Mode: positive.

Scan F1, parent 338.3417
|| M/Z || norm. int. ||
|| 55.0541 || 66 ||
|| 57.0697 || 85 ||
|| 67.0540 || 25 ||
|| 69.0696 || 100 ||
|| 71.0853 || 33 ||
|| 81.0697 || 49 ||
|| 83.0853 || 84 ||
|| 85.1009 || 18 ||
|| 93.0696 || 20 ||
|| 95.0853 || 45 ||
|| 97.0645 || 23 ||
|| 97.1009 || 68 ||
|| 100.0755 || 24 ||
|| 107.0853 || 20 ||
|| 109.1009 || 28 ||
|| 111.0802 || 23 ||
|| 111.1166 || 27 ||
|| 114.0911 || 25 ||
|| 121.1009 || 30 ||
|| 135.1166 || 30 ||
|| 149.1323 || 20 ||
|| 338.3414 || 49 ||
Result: Likely formula C22H43NO ([M+H]+, ion C22H44NO+). Class: Fatty Acyls. It comes off at 93 s. Energy setting: 35.
Assigned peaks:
55.0541: C4H7+
57.0697: C4H9+
67.0540: C5H7+
69.0696: C5H9+
71.0853: C5H11+
81.0697: C6H9+
83.0853: C6H11+
85.1009: C6H13+
93.0696: C7H9+
95.0853: C7H11+
97.0645: C6H9O+
97.1009: C7H13+
100.0755: C5H10NO+
107.0853: C8H11+
109.1009: C8H13+
111.0802: C7H11O+
111.1166: C8H15+
114.0911: C6H12NO+
121.1009: C9H13+
135.1166: C10H15+
149.1323: C11H17+
338.3414: C22H44NO+ precursor

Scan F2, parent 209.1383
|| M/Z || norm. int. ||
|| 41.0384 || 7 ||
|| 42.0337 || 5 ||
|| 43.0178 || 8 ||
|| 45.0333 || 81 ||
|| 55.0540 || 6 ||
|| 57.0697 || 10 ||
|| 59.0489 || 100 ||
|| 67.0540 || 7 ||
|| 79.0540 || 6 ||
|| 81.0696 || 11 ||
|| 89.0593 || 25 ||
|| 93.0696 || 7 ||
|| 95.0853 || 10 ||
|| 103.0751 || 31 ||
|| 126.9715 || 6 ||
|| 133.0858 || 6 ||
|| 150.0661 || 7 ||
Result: Tentatively COCCOCCOCCOCCO (C9H20O5, [M+H]+). Class: Organooxygen compounds. It comes off at 93 s. Energy setting: 35.
Assigned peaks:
41.0384: C3H5+
43.0178: C2H3O+
45.0333: C2H5O+
55.0540: C4H7+
57.0697: C4H9+
59.0489: C3H7O+
67.0540: C5H7+
79.0540: C6H7+
81.0696: C6H9+
89.0593: C4H9O2+
93.0696: C7H9+
95.0853: C7H11+
103.0751: C5H11O2+
133.0858: C6H13O3+ (loss of C3H8O2)
Candidates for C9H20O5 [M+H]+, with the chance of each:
COCCOCCOCCOCCO (0.58)
other (0.42)

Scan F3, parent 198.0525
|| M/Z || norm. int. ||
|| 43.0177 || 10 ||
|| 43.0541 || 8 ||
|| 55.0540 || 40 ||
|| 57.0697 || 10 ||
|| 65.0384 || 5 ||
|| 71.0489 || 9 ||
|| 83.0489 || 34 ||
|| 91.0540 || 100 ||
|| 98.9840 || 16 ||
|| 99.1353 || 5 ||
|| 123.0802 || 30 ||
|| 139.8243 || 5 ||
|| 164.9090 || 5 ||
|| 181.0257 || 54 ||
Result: Ion formula probably C5H13NO5P+. This spectrum alone may not be enough to confirm it. It comes off at 88 s. Energy setting: 35.
Assigned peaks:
43.0177: C2H3O+
43.0541: C3H7+
55.0540: C4H7+
57.0697: C4H9+
65.0384: C5H5+
71.0489: C4H7O+
83.0489: C5H7O+
98.9840: H4O4P+ (loss of C5H9NO)
181.0257: C5H10O5P+ (loss of NH3)

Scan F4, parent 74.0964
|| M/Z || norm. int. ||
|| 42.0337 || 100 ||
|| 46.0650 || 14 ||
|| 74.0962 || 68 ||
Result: Composition C4H12N+; not identified further. May be an in-source fragment. Much of the strong signal is not assigned to this ion. It comes off at 76 s. Energy setting: 35.

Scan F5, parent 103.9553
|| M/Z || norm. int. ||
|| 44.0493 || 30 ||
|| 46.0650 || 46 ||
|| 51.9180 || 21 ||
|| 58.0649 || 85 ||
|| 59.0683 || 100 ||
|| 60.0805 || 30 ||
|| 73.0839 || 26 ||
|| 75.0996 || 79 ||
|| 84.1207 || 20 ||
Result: No annotation. It comes off at 81 s. Energy setting: 35.

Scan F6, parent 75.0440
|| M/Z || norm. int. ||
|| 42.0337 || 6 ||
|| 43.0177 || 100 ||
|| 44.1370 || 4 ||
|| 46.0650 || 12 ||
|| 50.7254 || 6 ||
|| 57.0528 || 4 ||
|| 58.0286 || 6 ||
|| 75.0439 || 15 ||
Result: Likely formula C3H6O2 ([M+H]+, ion C3H7O2+). It comes off at 88 s. Energy setting: 35.
Assigned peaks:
43.0177: C2H3O+ (loss of CH4O)
75.0439: C3H7O2+ precursor
Candidates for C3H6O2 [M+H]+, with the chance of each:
Methyl acetate, COC(C)=O (0.41)
other (0.59)

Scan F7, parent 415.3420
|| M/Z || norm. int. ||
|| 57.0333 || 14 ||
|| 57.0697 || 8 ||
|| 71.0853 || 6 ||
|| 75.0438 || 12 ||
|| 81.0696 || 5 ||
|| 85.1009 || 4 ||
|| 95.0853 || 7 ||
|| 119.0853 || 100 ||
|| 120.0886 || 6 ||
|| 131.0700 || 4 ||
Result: Composition C24H47O5+; not identified further. This scan alone may not settle the call. It comes off at 86 s. Energy setting: 35.
Assigned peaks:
57.0333: C3H5O+
57.0697: C4H9+
71.0853: C5H11+
75.0438: C3H7O2+
81.0696: C6H9+
85.1009: C6H13+
95.0853: C7H11+
119.0853: C9H11+
131.0700: C6H11O3+

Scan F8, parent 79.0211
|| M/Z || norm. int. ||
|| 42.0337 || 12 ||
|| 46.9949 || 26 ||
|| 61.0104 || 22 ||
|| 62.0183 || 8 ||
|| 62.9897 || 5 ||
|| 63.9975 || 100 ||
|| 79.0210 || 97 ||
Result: [M+H]+ of C2H6OS, probably Dimethyl sulfoxide, C[S+](C)[O-]. It comes off at 88 s. Energy setting: 35.
Assigned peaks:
46.9949: CH3S+ (loss of CH4O)
61.0104: C2H5S+ (loss of H2O)
62.9897: CH3OS+ (loss of CH4)
79.0210: C2H7OS+ precursor
Candidates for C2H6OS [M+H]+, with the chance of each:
Dimethyl sulfoxide, C[S+](C)[O-] (0.77)
other (0.23)

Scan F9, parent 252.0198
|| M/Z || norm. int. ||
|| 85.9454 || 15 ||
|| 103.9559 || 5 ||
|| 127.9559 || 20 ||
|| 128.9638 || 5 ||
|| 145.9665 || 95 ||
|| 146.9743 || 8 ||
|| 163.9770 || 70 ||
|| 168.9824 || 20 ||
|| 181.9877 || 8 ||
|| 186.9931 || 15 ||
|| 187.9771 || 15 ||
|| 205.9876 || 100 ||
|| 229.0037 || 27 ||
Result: Likely inorganic or metal-containing ion. It comes off at 89 s. Energy setting: 35.

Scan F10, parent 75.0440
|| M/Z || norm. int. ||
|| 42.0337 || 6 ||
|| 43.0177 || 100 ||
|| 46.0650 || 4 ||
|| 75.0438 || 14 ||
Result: Likely formula C3H6O2 ([M+H]+, ion C3H7O2+). It comes off at 83 s. Energy setting: 35.
Assigned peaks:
43.0177: C2H3O+ (loss of CH4O)
75.0438: C3H7O2+ precursor
Candidates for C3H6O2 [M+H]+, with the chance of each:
Methyl acetate, COC(C)=O (0.41)
other (0.59)

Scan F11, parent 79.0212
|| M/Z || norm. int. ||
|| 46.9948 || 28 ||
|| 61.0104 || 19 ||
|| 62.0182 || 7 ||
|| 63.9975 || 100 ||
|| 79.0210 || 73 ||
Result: [M+H]+ of C2H6OS, probably Dimethyl sulfoxide, C[S+](C)[O-]. It comes off at 83 s. Energy setting: 35.
Assigned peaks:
46.9948: CH3S+ (loss of CH4O)
61.0104: C2H5S+ (loss of H2O)
79.0210: C2H7OS+ precursor
Candidates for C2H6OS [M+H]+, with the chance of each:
Dimethyl sulfoxide, C[S+](C)[O-] (0.78)
other (0.22)

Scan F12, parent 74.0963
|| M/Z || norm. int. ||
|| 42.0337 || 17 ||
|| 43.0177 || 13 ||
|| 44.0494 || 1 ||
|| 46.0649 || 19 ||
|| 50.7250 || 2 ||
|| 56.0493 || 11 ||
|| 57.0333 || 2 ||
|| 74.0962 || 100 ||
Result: Composition C4H12N+; not identified further. May be an in-source fragment. It comes off at 90 s. Energy setting: 35.

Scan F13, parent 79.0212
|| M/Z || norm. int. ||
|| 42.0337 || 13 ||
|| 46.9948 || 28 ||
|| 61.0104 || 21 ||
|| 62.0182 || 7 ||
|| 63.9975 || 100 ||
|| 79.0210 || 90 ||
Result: [M+H]+ of C2H6OS, probably Dimethyl sulfoxide, C[S+](C)[O-]. It comes off at 92 s. Energy setting: 35.
Assigned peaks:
46.9948: CH3S+ (loss of CH4O)
61.0104: C2H5S+ (loss of H2O)
79.0210: C2H7OS+ precursor
Candidates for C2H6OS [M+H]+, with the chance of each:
Dimethyl sulfoxide, C[S+](C)[O-] (0.77)
other (0.23)

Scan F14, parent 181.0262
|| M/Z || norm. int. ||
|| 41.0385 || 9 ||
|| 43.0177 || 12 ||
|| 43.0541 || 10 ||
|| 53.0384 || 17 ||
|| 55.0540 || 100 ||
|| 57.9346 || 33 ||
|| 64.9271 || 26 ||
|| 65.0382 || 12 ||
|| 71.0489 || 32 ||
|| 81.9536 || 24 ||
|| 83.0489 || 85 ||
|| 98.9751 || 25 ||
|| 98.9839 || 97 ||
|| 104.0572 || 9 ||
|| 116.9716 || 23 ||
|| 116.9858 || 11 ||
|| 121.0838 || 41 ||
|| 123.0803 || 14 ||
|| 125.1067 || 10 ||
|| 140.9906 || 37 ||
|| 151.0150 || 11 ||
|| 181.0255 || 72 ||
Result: Ion formula probably C5H10O5P+. It comes off at 77 s. Energy setting: 35.
Assigned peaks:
41.0385: C3H5+
43.0177: C2H3O+
43.0541: C3H7+
53.0384: C4H5+
55.0540: C4H7+
65.0382: C5H5+
71.0489: C4H7O+
83.0489: C5H7O+ (loss of H3PO4)
98.9839: H4O4P+ (loss of C5H6O)
151.0150: C4H8O4P+ (loss of CH2O)
181.0255: C5H10O5P+ precursor

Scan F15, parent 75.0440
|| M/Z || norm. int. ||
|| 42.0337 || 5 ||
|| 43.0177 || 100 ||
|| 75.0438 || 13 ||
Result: Likely formula C3H6O2 ([M+H]+, ion C3H7O2+). It comes off at 79 s. Energy setting: 35.
Assigned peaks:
43.0177: C2H3O+ (loss of CH4O)
75.0438: C3H7O2+ precursor
Candidates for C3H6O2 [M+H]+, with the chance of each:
Methyl acetate, COC(C)=O (0.41)
other (0.59)

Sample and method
Organism: Homo sapiens
MS platform: Thermo Orbitrap Fusion Lumos Tribrid
Treatment: rapamycin (mTOR inhibitor)
Material: CAR-T cells
Health: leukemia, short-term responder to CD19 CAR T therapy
Method: HILIC positive mode
Sample: outcome: Short term responders
Dataset: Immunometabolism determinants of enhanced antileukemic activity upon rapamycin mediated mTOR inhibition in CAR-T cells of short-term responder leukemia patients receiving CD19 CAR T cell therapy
